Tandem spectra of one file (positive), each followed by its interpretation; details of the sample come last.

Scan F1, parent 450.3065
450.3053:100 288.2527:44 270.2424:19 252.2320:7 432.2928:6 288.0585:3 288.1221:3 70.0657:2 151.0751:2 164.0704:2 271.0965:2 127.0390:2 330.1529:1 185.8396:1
Likely formula C22H43NO8 ([M+H]+, ion C22H44NO8+). (p = 0.88). Elutes at 1.9 min.
Peaks: 70.0657 C4H8N+ | 151.0751 C9H11O2+ | 164.0704 C9H10NO2+ | 252.2320 C16H30NO+ | 270.2424 C16H32NO2+ | 288.2527 C16H34NO3+ | 450.3053 precursor

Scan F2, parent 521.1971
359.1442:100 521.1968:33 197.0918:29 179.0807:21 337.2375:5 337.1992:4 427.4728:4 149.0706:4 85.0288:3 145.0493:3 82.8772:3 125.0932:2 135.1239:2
Ion formula probably C21H33N2O13+. Another ion of the same compound would help confirm this. (p = 0.54). Elutes at 2.4 min.
Peaks: 179.0807 C9H11N2O2+ | 197.0918 C9H13N2O3+ | 359.1442 C15H23N2O8+ | 521.1968 precursor

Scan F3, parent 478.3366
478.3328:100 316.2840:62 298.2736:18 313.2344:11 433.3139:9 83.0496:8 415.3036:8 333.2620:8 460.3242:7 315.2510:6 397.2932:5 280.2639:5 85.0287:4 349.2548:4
Mass differences fit C6H10O5 to 316.2840, C6H12O6 to 298.2736. Candidate ion formulas, none certain: C24H48NO8+ 0.82. Assuming C24H48NO8+: fragments: 316.2840 C18H38NO3+, 298.2736 C18H36NO2+, 280.2639 C18H34NO+, 85.0287 C4H5O2+, 83.0496 C5H7O+. Elutes at 4.2 min.

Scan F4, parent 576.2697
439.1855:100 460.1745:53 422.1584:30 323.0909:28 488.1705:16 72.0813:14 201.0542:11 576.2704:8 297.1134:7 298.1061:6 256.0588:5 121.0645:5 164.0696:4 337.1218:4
Likely formula C32H37N3O7 ([M+H]+, ion C32H38N3O7+). A better scan would help confirm this. (p = 0.86). Elutes at 4.3 min.
Peaks: 72.0813 C4H10N+ | 121.0645 C8H9O+ | 164.0696 C9H10NO2+ | 201.0542 C12H9O3+ | 323.0909 C19H15O5+ | 337.1218 C24H17O2+ | 422.1584 C24H24NO6+ | 439.1855 C24H27N2O6+ | 460.1745 C27H26NO6+ | 488.1705 C28H26NO7+ (loss of C4H12N2) | 576.2704 precursor

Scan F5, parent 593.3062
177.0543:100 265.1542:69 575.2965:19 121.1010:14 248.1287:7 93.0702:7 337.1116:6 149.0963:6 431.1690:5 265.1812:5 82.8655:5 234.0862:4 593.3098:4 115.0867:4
Ion formula probably C30H45N2O10+. (p = 0.79). Elutes at 4.3 min.
Peaks: 93.0702 C7H9+ | 121.1010 C9H13+ | 149.0963 C10H13O+ | 177.0543 C10H9O3+ | 248.1287 C14H18NO3+ | 265.1542 C14H21N2O3+ | 431.1690 C23H27O8+ | 575.2965 C30H43N2O9+ (loss of H2O) | 593.3098 precursor

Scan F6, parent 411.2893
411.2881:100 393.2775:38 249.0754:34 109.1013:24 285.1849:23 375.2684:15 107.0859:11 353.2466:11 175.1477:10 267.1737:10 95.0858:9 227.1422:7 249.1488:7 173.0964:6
Composition C27H39O3+; not identified further. A better scan would help confirm this. (p = 0.94). Elutes at 4.5 min.
Peaks: 95.0858 C7H11+ | 107.0859 C8H11+ | 109.1013 C8H13+ | 173.0964 C12H13O+ | 175.1477 C13H19+ | 227.1422 C16H19O+ | 249.1488 C15H21O3+ | 267.1737 C19H23O+ | 285.1849 C19H25O2+ | 353.2466 C24H33O2+ (loss of C3H6O) | 375.2684 C27H35O+ (loss of 2 H2O) | 393.2775 C27H37O2+ (loss of H2O) | 411.2881 precursor

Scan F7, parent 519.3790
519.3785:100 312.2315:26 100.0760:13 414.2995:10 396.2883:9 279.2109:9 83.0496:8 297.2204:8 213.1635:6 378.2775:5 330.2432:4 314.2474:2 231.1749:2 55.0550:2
Likely formula C30H50N2O5 ([M+H]+, ion C30H51N2O5+). (p = 0.75). Elutes at 4.6 min.
Peaks: 55.0550 C4H7+ | 83.0496 C5H7O+ | 100.0760 C5H10NO+ | 213.1635 C16H21+ | 231.1749 C16H23O+ | 279.2109 C21H27+ | 297.2204 C21H29O+ | 312.2315 C21H30NO+ | 314.2474 C21H32NO+ | 330.2432 C21H32NO2+ | 414.2995 C26H40NO3+ | 519.3785 precursor

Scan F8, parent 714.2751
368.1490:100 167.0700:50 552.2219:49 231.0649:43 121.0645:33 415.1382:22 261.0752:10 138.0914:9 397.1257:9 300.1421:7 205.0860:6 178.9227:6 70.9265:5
Mass differences fit C6H10O5 to 552.2219. Candidate ion formulas, none certain: C36H44NO14+ 0.53. Assuming C36H44NO14+: main product ions: 552.2219 C30H34NO9+, 415.1382 C22H23O8+, 368.1490 C21H22NO5+, 261.0752 C14H13O5+, 231.0649 C13H11O4+, 205.0860 C12H13O3+, 167.0700 C9H11O3+, 138.0914 C8H12NO+, 121.0645 C8H9O+. Elutes at 4.6 min.

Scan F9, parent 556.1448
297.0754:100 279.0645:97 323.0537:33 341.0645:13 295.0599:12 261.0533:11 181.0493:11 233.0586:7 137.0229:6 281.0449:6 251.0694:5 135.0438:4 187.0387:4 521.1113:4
[M+NH4]+ of C27H22O12; probably Lithospermic acid, O=C(C=Cc1ccc(O)c2c1C(C(=O)O)C(c1ccc(O)c(O)c1)O2)OC(Cc1ccc(O)c(O)c1)C(=O)O or a near isomer. Class: 2-arylbenzofuran flavonoids. (p = 0.89). Elutes at 4.6 min.
Peaks: 135.0438 C8H7O2+ | 137.0229 C7H5O3+ | 181.0493 C9H9O4+ | 233.0586 C16H9O2+ | 251.0694 C16H11O3+ | 279.0645 C17H11O4+ | 281.0449 C16H9O5+ | 295.0599 C17H11O5+ | 297.0754 C17H13O5+ | 341.0645 C18H13O7+
Candidates for C27H22O12 [M+NH4]+, with the chance of each: Lithospermic acid, O=C(C=Cc1ccc(O)c2c1C(C(=O)O)C(c1ccc(O)c(O)c1)O2)OC(Cc1ccc(O)c(O)c1)C(=O)O 10% | O=C(O)C=Cc1ccc(O)c(O)c1C(=Cc1ccc(O)c(O)c1)C(=O)OC(Cc1ccc(O)c(O)c1)C(=O)O 10% | O=C(O)C=Cc1ccc(O)c2c1C(C(=O)OC(Cc1ccc(O)c(O)c1)C(=O)O)C(c1ccc(O)c(O)c1)O2 8% | O=C(C=Cc1ccc(O)c2c1C(C(=O)O)C(c1ccc(O)c(O)c1)O2)OCC(C(=O)O)c1ccc(O)c(O)c1 5% | none of these 67%

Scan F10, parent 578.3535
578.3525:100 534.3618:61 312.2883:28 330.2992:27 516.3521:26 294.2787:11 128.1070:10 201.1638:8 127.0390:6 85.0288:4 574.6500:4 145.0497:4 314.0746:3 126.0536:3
Low-mass fragments fit 145.0497 C6H9O4+, 128.1070 C7H14NO+, 127.0390 C6H7O3+, 85.0288 C4H5O2+. Elutes at 4.7 min.

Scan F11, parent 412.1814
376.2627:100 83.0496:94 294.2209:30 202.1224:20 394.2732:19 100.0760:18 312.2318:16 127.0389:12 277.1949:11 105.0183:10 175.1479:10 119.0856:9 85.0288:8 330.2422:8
Composition C16H30NO11+; not identified further. A better scan would help confirm this. Elutes at 4.7 min.

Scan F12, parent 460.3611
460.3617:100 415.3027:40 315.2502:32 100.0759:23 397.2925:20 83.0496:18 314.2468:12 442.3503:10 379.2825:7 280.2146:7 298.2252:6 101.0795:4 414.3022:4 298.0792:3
Mass differences fit H2O to 442.3503, C2H7N to 415.3027. Low-mass fragments fit 100.0759 C5H10NO+. Elutes at 4.7 min.

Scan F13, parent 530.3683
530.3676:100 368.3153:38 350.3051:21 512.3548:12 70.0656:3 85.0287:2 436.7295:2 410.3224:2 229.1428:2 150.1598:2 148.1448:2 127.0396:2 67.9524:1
Ion formula probably C28H52NO8+. Class: Fatty Acyls. (p = 0.86). Elutes at 4.8 min.
Peaks: 70.0656 C4H8N+ | 85.0287 C4H5O2+ | 229.1428 C12H21O4+ | 350.3051 C22H40NO2+ | 368.3153 C22H42NO3+ | 530.3676 precursor

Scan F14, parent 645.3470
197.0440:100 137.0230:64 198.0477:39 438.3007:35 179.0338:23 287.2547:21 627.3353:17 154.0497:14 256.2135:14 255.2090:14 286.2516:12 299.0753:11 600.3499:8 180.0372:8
Ion formula probably C32H53O13+. Another ion of the same compound would help confirm this. (p = 0.72). Elutes at 4.9 min.
Peaks: 137.0230 C7H5O3+ | 179.0338 C9H7O4+ | 197.0440 C9H9O5+ | 299.0753 C13H15O8+ | 627.3353 C32H51O12+ (loss of H2O)

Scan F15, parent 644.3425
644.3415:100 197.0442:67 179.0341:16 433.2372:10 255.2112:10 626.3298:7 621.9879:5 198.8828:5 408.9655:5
Ion formula probably C35H50NO10+. (p = 0.58). Elutes at 4.9 min.
Peaks: 179.0341 C9H7O4+ | 197.0442 C9H9O5+ | 255.2112 C19H27+ | 433.2372 C28H33O4+ | 644.3415 precursor

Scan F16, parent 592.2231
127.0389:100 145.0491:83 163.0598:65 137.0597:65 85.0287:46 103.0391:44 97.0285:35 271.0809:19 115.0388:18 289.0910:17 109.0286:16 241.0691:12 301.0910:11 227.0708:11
Likely formula C25H34O15 ([M+NH4]+, ion C25H38NO15+). (p = 0.79). Elutes at 5.0 min.
Peaks: 85.0287 C4H5O2+ | 97.0285 C5H5O2+ | 103.0391 C4H7O3+ | 109.0286 C6H5O2+ | 115.0388 C5H7O3+ | 127.0389 C6H7O3+ | 137.0597 C8H9O2+ | 145.0491 C6H9O4+ | 163.0598 C6H11O5+ | 227.0708 C14H11O3+ | 271.0809 C12H15O7+ | 289.0910 C12H17O8+ | 301.0910 C13H17O8+

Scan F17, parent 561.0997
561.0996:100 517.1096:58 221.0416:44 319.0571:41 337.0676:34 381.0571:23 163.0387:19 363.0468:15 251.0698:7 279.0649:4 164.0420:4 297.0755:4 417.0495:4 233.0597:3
[M+Na]+ of C27H22O12; probably Lithospermic acid, O=C(C=Cc1ccc(O)c2c1C(C(=O)O)C(c1ccc(O)c(O)c1)O2)OC(Cc1ccc(O)c(O)c1)C(=O)O or a near isomer. (p = 0.86). Elutes at 5.1 min.
Peaks: 163.0387 C9H7O3+ | 221.0416 C9H10NaO5+ | 233.0597 C16H9O2+ | 251.0698 C16H11O3+ | 279.0649 C17H11O4+ | 297.0755 C17H13O5+ | 319.0571 C17H12NaO5+ | 337.0676 C17H14NaO6+ | 363.0468 C18H12NaO7+ | 381.0571 C18H14NaO8+ | 517.1096 C26H22NaO10+ (loss of CO2) | 561.0996 precursor
Candidates for C27H22O12 [M+Na]+, with the chance of each: Lithospermic acid, O=C(C=Cc1ccc(O)c2c1C(C(=O)O)C(c1ccc(O)c(O)c1)O2)OC(Cc1ccc(O)c(O)c1)C(=O)O 10% | O=C(O)C=Cc1ccc(O)c2c1C(C(=O)OC(Cc1ccc(O)c(O)c1)C(=O)O)C(c1ccc(O)c(O)c1)O2 4% | none of these 86%

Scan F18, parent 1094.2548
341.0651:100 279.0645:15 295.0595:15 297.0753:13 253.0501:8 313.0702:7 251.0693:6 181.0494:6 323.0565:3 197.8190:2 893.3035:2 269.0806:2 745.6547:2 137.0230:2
Tentatively O=C(C=Cc1ccc(O)c2c1C(C(=O)OC(Cc1ccc(O)c(O)c1)C(=O)O)C(c1ccc(O)c(O)c1)O2)OC(Cc1ccc(O)c2c1C(C(=O)OC(Cc1ccc(O)c(O)c1)C(=O)O)C(c1ccc(O)c(O)c1)O2)C(=O)O or a related isomer (C54H44O24, [M+NH4]+). Class: 2-arylbenzofuran flavonoids. (p = 0.51). Elutes at 5.1 min.
Peaks: 181.0494 C9H9O4+ | 251.0693 C16H11O3+ | 253.0501 C15H9O4+ | 279.0645 C17H11O4+ | 295.0595 C17H11O5+ | 297.0753 C17H13O5+ | 313.0702 C17H13O6+ | 341.0651 C18H13O7+
Candidates for C54H44O24 [M+NH4]+, with the chance of each: O=C(C=Cc1cc(O)c2c(c1)C(C(=O)OC(Cc1ccc(O)c3c1C(C(=O)OC(Cc1ccc(O)c(O)c1)C(=O)O)C(c1ccc(O)c(O)c1)O3)C(=O)O)C(c1ccc(O)c(O)c1)O2)OC(Cc1ccc(O)c(O)c1)C(=O)O 17% | O=C(C=Cc1ccc(O)c2c1C(C(=O)OC(Cc1ccc(O)c(O)c1)C(=O)O)C(c1ccc(O)c(O)c1)O2)OC(Cc1ccc(O)c2c1C(C(=O)OC(Cc1ccc(O)c(O)c1)C(=O)O)C(c1ccc(O)c(O)c1)O2)C(=O)O 15% | O=C(C=Cc1ccc(O)c2c1C(C(=O)OC(Cc1ccc(O)c3c1C(C(=O)OC(Cc1ccc(O)c(O)c1)C(=O)O)C(c1ccc(O)c(O)c1)O3)C(=O)O)C(c1ccc(O)c(O)c1)O2)OC(Cc1ccc(O)c(O)c1)C(=O)O (in silico) 6% | O=C(C=Cc1ccc(O)c(O)c1)OC(Cc1ccc(O)c2c1C(C(=O)OC(Cc1ccc(O)c3c1C(C(=O)OC(Cc1ccc(O)c(O)c1)C(=O)O)C(c1ccc(O)c(O)c1)O3)C(=O)O)C(c1ccc(O)c(O)c1)O2)C(=O)O 3% | none of these 59%

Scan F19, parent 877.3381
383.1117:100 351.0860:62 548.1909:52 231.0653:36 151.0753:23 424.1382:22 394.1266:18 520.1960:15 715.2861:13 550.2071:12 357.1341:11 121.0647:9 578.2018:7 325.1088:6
Mass differences fit C6H10O5 to 715.2861. Low-mass fragments fit 151.0753 C9H11O2+, 121.0647 C8H9O+. Elutes at 5.2 min.

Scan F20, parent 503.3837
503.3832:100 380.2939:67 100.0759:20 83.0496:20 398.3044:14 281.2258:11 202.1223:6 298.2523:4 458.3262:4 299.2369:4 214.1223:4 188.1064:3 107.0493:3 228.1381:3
Composition C30H51N2O4+; not identified further. Elutes at 5.2 min.

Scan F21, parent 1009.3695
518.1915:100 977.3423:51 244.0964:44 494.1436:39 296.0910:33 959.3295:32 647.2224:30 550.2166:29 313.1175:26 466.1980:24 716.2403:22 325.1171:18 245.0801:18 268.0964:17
Mass differences fit CH4O to 977.3423. Elutes at 5.3 min.

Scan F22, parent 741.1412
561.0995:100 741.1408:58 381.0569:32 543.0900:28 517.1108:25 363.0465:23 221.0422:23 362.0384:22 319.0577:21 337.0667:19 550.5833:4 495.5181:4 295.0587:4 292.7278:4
[M+Na]+ of C36H30O16; probably Salvianolic acid B, O=C(C=Cc1ccc(O)c2c1C(C(=O)OC(Cc1ccc(O)c(O)c1)C(=O)O)C(c1ccc(O)c(O)c1)O2)OC(Cc1ccc(O)c(O)c1)C(=O)O or a near isomer. Class: 2-arylbenzofuran flavonoids. (p = 0.75). Elutes at 5.3 min.
Peaks: 221.0422 C9H10NaO5+ | 319.0577 C17H12NaO5+ | 362.0384 C18H11NaO7+• | 363.0465 C18H12NaO7+ | 381.0569 C18H14NaO8+ | 517.1108 C26H22NaO10+ | 543.0900 C27H20NaO11+ | 561.0995 C27H22NaO12+ | 741.1408 precursor
Candidates for C36H30O16 [M+Na]+, with the chance of each: Salvianolic acid B, O=C(C=Cc1ccc(O)c2c1C(C(=O)OC(Cc1ccc(O)c(O)c1)C(=O)O)C(c1ccc(O)c(O)c1)O2)OC(Cc1ccc(O)c(O)c1)C(=O)O 40% | O=C(C=Cc1cc(O)c2c(c1)C(C(=O)OC(Cc1ccc(O)c(O)c1)C(=O)O)C(c1ccc(O)c(O)c1)O2)OC(Cc1ccc(O)c(O)c1)C(=O)O 9% | Rabdosiin, O=C(OC(Cc1ccc(O)c(O)c1)C(=O)O)C1=Cc2cc(O)c(O)cc2C(c2ccc(O)c(O)c2)C1C(=O)OC(Cc1ccc(O)c(O)c1)C(=O)O 5% | Salvianolic acid E, O=C(C=Cc1ccc(O)c(O)c1C(=Cc1ccc(O)c(O)c1)C(=O)OC(Cc1ccc(O)c(O)c1)C(=O)O)OC(Cc1ccc(O)c(O)c1)C(=O)O 5% | none of these 41%

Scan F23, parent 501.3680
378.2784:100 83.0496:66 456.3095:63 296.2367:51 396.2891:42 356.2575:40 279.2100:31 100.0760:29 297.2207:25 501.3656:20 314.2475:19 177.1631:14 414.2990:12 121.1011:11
Composition C30H49N2O4+; not identified further. Class: Steroids and steroid derivatives. (p = 1.00). Elutes at 5.5 min.
Peaks: 83.0496 C5H7O+ | 100.0760 C5H10NO+ | 121.1011 C9H13+ | 177.1631 C13H21+ | 279.2100 C21H27+ | 296.2367 C21H30N+ | 297.2207 C21H29O+ | 314.2475 C21H32NO+ | 356.2575 C23H34NO2+ | 396.2891 C26H38NO2+ | 414.2990 C26H40NO3+ (loss of C4H9NO) | 456.3095 C28H42NO4+ (loss of C2H7N) | 501.3656 precursor

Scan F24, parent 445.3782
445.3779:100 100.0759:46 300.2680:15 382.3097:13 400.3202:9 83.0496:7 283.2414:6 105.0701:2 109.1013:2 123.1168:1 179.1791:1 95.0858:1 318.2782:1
Likely formula C28H48N2O2 ([M+H]+, ion C28H49N2O2+). (p = 0.86). Elutes at 5.5 min.
Peaks: 83.0496 C5H7O+ | 100.0759 C5H10NO+ | 283.2414 C21H31+ | 300.2680 C21H34N+ | 382.3097 C26H40NO+ (loss of C2H9NO) | 400.3202 C26H42NO2+ (loss of C2H7N) | 445.3779 precursor

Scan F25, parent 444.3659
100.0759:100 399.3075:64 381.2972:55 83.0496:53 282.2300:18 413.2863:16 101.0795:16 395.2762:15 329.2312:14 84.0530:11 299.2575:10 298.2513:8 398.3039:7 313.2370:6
Composition C28H47N2O2+; not identified further. What was isolated is the M+1 isotope of that ion. Elutes at 5.6 min.

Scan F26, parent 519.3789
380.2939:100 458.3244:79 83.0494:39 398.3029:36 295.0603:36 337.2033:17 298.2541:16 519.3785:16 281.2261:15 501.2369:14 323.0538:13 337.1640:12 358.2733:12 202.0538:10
Ion formula probably C30H51N2O5+. Elutes at 5.6 min.

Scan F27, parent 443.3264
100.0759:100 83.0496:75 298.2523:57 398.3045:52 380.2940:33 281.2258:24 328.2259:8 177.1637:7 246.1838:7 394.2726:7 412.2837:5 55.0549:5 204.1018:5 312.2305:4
Mass differences fit CH3NO to 398.3045. Low-mass fragments fit 100.0759 C5H10NO+. Elutes at 5.6 min.

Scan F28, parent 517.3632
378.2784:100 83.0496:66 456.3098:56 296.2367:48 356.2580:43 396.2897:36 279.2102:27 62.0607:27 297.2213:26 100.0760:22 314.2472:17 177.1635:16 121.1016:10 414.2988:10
Ion formula probably C30H49N2O5+. (p = 0.61). Elutes at 5.6 min.
Peaks: 62.0607 C2H8NO+ | 83.0496 C5H7O+ | 100.0760 C5H10NO+ | 121.1016 C9H13+ | 177.1635 C13H21+ | 279.2102 C21H27+ | 296.2367 C21H30N+ | 297.2213 C21H29O+ | 314.2472 C21H32NO+ | 356.2580 C23H34NO2+ | 396.2897 C26H38NO2+ | 414.2988 C26H40NO3+ | 456.3098 C28H42NO4+ (loss of C2H7NO)

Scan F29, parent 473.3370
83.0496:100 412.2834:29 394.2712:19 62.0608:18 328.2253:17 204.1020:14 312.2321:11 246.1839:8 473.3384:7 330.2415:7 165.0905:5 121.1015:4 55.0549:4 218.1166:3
Ion formula probably C28H45N2O4+. (p = 0.80). Elutes at 5.6 min.
Peaks: 62.0608 C2H8NO+ | 83.0496 C5H7O+ | 165.0905 C10H13O2+ | 204.1020 C12H14NO2+ | 312.2321 C21H30NO+ | 412.2834 C26H38NO3+ (loss of C2H7NO) | 473.3384 precursor

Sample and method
Source: Zamioculcas zamiifolia
Mass spectrometer: Orbitrap Fusion
Setting: botanical garden, adult live plants
Material: stem
Title: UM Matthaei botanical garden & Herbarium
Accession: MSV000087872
